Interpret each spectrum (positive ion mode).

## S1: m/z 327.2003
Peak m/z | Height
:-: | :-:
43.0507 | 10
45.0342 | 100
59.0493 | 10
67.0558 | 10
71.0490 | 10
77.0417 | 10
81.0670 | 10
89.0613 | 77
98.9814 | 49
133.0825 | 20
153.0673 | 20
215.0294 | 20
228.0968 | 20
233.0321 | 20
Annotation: Likely heptaethylene glycol, OCCOCCOCCOCCOCCOCCOCCO (C14H30O8, [M+H]+). Much of the strong signal is not assigned to this ion. Retention time: 0.8 min.

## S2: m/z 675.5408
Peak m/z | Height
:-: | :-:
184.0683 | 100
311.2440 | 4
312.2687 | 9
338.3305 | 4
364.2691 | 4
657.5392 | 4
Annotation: Ion formula C37H76N2O6P+; adduct and structure open. Retention time: 0.8 min.

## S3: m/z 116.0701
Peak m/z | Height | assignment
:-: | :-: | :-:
42.0370 | 7 | 
45.0181 | 7 | 
56.0498 | 100 | C3H6N+ (C2H4O2 lost)
59.9936 | 40 | 
70.0669 | 36 | 
71.0478 | 7 | C4H7O+ (CH3NO lost)
84.0469 | 7 | 
Annotation: C5H10NO2+; most likely C5H9NO2 as [M+H]+. No structure assigned. A better scan would help confirm this. Retention time: 0.8 min.
Structure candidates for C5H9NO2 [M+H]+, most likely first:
- Proline, O=C(O)C1CCCN1 25%
- something else 75%

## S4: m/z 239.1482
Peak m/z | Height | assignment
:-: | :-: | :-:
41.0354 | 11 | 
43.0553 | 22 | C3H7+ (C7H16O6 lost)
45.0323 | 100 | C2H5O+ (C8H18O5 lost)
55.0548 | 22 | C4H7+ (C6H16O6 lost)
57.0686 | 22 | C4H9+ (C6H14O6 lost)
67.0547 | 22 | C5H7+ (C5H16O6 lost)
67.0604 | 11 | 
69.0742 | 22 | 
81.0720 | 33 | 
89.0587 | 94 | C4H9O2+ (C6H14O4 lost)
95.0837 | 44 | 
97.1003 | 22 | C7H13+ (C3H10O6 lost)
109.1007 | 22 | C8H13+ (C2H10O6 lost)
109.1109 | 22 | 
Annotation: Ion formula probably C10H23O6+. A better scan would help confirm this. The spectrum may be mixed. Retention time: 0.8 min.

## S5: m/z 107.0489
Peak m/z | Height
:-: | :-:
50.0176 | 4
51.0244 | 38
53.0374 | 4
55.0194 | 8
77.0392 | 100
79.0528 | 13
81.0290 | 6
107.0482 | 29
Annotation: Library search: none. Formula: undetermined. Neutral losses: CH2O to 77.0392. Fragments with one fitting formula: 77.0392 C6H5+. Retention time: 0.8 min.

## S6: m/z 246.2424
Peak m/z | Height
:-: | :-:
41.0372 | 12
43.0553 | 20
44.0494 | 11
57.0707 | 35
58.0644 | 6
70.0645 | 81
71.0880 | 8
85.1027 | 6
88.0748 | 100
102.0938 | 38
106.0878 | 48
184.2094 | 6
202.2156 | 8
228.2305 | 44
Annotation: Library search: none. Formula: undetermined. Neutral losses: H2O to 228.2305. Fragments with one fitting formula: 88.0748 C4H10NO+, 58.0644 C3H8N+, 57.0707 C4H9+, 44.0494 C2H6N+, 43.0553 C3H7+, 41.0372 C3H5+. Retention time: 0.8 min.

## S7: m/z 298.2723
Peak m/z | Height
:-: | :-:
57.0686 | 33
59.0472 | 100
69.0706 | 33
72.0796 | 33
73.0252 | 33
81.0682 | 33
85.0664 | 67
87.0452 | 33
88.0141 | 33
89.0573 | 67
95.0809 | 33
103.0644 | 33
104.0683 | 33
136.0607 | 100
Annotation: Ion formula probably C18H36NO2+. Much of the strong signal is not assigned to this ion. Retention time: 0.8 min.

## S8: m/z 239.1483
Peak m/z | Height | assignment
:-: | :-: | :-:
43.0535 | 4 | C3H7+ (C7H16O6 lost)
45.0323 | 100 | C2H5O+ (C8H18O5 lost)
55.0517 | 9 | 
56.0477 | 4 | 
57.0696 | 4 | C4H9+ (C6H14O6 lost)
67.0535 | 13 | C5H7+ (C5H16O6 lost)
69.0671 | 4 | 
71.0833 | 4 | 
81.0670 | 9 | 
83.0822 | 4 | 
85.0625 | 9 | 
89.0600 | 29 | C4H9O2+ (C6H14O4 lost)
95.0837 | 22 | 
109.0992 | 13 | 
Annotation: Likely pentaethylene glycol, OCCOCCOCCOCCOCCO (C10H22O6, [M+H]+). Class: Organooxygen compounds. A better scan would help confirm this. Retention time: 0.8 min.
Structure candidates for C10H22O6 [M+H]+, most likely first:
- pentaethylene glycol, OCCOCCOCCOCCOCCO 71%
- something else 29%

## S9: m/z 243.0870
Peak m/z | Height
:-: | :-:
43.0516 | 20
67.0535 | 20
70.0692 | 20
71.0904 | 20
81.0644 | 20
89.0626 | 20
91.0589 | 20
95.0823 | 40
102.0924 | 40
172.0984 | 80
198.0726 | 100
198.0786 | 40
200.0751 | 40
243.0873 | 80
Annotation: Ion formula probably C12H11N4O2+. A better scan would help confirm this. Much of the strong signal is not assigned to this ion. Retention time: 0.8 min.

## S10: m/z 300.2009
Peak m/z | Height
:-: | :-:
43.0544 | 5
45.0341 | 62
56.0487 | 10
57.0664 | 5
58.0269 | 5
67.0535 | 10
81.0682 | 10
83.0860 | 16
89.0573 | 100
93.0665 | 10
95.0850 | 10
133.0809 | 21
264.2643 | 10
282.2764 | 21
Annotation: Ion formula probably C12H30NO7+. A better scan would help confirm this. Much of the strong signal is not assigned to this ion. The spectrum may be mixed. Retention time: 0.8 min.

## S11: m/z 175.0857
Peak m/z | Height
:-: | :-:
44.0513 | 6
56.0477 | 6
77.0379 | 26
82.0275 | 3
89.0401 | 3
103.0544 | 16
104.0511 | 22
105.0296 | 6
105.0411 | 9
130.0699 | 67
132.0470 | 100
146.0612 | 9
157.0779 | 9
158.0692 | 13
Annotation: Ion formula C10H11N2O+; adduct and structure open. A better scan would help confirm this. Much of the strong signal is not assigned to this ion. Retention time: 0.8 min.

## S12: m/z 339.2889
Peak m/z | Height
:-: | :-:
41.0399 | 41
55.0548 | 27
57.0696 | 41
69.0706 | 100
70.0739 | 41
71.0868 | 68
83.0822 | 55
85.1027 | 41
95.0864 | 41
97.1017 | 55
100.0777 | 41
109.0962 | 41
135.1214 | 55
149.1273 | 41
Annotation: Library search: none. Formula: undetermined. Fragments with one fitting formula: 97.1017 C7H13+, 95.0864 C7H11+, 69.0706 C5H9+, 57.0696 C4H9+, 55.0548 C4H7+. The spectrum may be mixed. Retention time: 0.8 min.

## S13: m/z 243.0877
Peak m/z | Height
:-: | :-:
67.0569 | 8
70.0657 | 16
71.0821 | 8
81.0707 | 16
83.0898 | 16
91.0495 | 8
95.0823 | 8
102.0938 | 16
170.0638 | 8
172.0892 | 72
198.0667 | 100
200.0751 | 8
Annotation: Tentatively lumichrome, Cc1cc2nc3[nH]c(=O)[nH]c(=O)c3nc2cc1C or a related isomer (C12H10N4O2, [M+H]+). Retention time: 0.8 min.

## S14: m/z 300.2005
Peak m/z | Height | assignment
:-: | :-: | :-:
44.0522 | 5 | 
45.0341 | 50 | C2H5O+
60.0415 | 5 | 
67.0546 | 9 | C5H7+
69.0695 | 5 | C5H9+
71.0880 | 5 | 
73.0612 | 9 | 
79.0540 | 5 | C6H7+
89.0600 | 100 | C4H9O2+
95.0809 | 9 | 
100.0721 | 9 | 
133.0906 | 60 | 
252.2668 | 9 | 
282.2763 | 32 | 
Annotation: Likely Hexaethylene glycol, OCCOCCOCCOCCOCCOCCO (C12H26O7, [M+NH4]+). Retention time: 0.8 min.
Structure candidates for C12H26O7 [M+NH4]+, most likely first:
- Hexaethylene glycol, OCCOCCOCCOCCOCCOCCO 85%
- something else 15%

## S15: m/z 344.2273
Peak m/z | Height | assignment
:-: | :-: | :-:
45.0341 | 33 | C2H5O+
70.0657 | 2 | 
87.0386 | 4 | 
88.0774 | 2 | 
89.0600 | 100 | C4H9O2+
106.0806 | 2 | 
116.0567 | 2 | 
133.0792 | 29 | 
177.1192 | 7 | 
195.1172 | 2 | 
210.9504 | 4 | 
210.9688 | 2 | 
283.2617 | 4 | 
327.0786 | 4 | 
Annotation: Tentatively heptaethylene glycol, OCCOCCOCCOCCOCCOCCOCCO or a related isomer (C14H30O8, [M+NH4]+). Retention time: 0.8 min.
Structure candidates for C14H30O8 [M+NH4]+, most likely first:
- heptaethylene glycol, OCCOCCOCCOCCOCCOCCOCCO 33%
- something else 67%

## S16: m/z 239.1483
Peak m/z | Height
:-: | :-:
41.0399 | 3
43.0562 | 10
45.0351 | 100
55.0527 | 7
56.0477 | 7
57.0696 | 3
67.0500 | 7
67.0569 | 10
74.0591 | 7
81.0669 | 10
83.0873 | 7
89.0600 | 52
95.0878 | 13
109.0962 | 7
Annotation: Ion formula C10H23O6+; adduct and structure open. A better scan would help confirm this. Much of the strong signal is not assigned to this ion. Retention time: 0.8 min.

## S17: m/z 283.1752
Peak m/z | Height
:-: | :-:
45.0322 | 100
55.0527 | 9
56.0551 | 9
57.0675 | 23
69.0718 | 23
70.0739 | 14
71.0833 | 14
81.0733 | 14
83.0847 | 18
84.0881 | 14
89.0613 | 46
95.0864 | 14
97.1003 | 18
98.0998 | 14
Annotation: Ion formula C12H27O7+; adduct and structure open. A better scan would help confirm this. Much of the strong signal is not assigned to this ion. The spectrum may be mixed. Retention time: 0.8 min.

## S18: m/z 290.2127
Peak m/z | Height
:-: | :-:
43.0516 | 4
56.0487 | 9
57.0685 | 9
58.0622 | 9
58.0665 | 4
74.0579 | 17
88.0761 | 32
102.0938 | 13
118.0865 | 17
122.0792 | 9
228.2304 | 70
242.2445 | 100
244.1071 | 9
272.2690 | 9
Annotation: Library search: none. Formula: undetermined. Fragments with one fitting formula: 118.0865 C5H12NO2+, 88.0761 C4H10NO+, 57.0685 C4H9+, 56.0487 C3H6N+. Retention time: 0.8 min.

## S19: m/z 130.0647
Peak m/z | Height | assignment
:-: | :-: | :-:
43.0120 | 3 | 
50.0106 | 3 | 
51.0194 | 3 | 
56.0487 | 3 | 
70.0598 | 3 | 
77.0392 | 100 | C6H5+ (C3H3N lost)
101.0416 | 3 | 
102.0441 | 9 | 
103.0559 | 61 | 
128.0489 | 11 | 
130.0651 | 84 | precursor
Annotation: Ion formula C9H8N+; adduct and structure open. A better scan would help confirm this. Retention time: 0.8 min.

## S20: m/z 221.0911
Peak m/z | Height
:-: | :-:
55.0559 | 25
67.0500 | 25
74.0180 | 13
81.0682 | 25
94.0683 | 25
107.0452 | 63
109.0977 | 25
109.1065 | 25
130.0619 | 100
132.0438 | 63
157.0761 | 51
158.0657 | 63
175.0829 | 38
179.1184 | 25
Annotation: Ion formula probably C11H13N2O3+. The spectrum may be mixed. Retention time: 0.8 min.

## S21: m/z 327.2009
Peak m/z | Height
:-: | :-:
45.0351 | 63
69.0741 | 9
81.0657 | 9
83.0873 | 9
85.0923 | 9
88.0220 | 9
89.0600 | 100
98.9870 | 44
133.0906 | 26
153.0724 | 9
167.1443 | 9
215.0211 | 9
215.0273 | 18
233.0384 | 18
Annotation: [M+H]+ of C14H30O8; best candidate, uncertain: heptaethylene glycol, OCCOCCOCCOCCOCCOCCOCCO. Much of the strong signal is not assigned to this ion. Retention time: 0.9 min.

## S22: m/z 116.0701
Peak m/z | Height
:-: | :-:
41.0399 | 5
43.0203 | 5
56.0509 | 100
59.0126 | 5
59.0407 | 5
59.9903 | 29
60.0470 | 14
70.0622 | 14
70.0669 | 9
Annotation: Ion formula C5H10NO2+; adduct and structure open. This ion alone may not settle the call. Retention time: 0.9 min.

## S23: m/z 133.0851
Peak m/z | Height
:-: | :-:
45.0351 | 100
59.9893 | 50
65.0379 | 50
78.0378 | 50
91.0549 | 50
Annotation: Ion formula probably C6H13O3+. May be an in-source fragment. Much of the strong signal is not assigned to this ion. Retention time: 0.9 min.

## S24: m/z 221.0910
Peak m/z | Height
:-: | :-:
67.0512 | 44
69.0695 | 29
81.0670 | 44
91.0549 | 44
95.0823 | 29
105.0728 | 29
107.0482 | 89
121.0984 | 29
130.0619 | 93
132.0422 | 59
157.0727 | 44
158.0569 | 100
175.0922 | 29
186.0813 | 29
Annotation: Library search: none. Formula: undetermined. Fragments with one fitting formula: 91.0549 C7H7+, 69.0695 C5H9+. Retention time: 0.9 min.

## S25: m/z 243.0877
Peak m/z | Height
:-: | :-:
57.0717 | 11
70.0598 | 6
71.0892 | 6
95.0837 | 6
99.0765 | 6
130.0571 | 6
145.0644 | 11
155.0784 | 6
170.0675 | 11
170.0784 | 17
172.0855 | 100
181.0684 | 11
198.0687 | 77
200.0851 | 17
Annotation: Ion formula C12H11N4O2+; adduct and structure open. A better scan would help confirm this. Retention time: 0.9 min.

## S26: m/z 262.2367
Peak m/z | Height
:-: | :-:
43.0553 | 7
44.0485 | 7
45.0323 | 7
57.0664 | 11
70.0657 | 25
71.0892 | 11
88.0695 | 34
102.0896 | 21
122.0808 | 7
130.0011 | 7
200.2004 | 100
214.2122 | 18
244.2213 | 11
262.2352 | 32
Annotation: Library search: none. Formula: undetermined. Fragments with one fitting formula: 122.0808 C4H12NO3+, 45.0323 C2H5O+, 44.0485 C2H6N+, 43.0553 C3H7+. Retention time: 0.9 min.

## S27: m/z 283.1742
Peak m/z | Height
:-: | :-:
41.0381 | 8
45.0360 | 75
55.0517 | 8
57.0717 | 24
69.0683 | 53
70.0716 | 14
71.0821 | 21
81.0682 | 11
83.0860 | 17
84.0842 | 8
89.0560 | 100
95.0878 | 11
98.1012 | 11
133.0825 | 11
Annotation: Ion formula C12H27O7+; adduct and structure open. A better scan would help confirm this. Much of the strong signal is not assigned to this ion. Retention time: 0.9 min.

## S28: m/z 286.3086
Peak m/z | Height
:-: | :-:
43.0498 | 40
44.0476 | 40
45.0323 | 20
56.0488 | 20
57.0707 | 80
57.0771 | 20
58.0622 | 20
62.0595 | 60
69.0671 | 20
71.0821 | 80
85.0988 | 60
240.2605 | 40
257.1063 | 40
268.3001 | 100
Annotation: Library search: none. Formula: undetermined. Fragments with one fitting formula: 62.0595 C2H8NO+, 57.0707 C4H9+, 56.0488 C3H6N+, 45.0323 C2H5O+. Retention time: 0.9 min.

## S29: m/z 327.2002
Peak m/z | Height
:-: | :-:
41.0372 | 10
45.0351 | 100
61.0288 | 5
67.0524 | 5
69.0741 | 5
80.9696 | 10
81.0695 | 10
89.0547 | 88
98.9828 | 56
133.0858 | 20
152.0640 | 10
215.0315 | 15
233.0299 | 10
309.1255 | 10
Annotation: Ion formula probably C14H31O8+. A better scan would help confirm this. Much of the strong signal is not assigned to this ion. Retention time: 0.9 min.

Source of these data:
Organism or sample type: Homo sapiens
Instrument: ABI Sciex 6600 TripleTOF
Strain: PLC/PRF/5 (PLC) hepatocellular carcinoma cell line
Genotype: circLARP2 knockout
Material: Cultured cells
Sample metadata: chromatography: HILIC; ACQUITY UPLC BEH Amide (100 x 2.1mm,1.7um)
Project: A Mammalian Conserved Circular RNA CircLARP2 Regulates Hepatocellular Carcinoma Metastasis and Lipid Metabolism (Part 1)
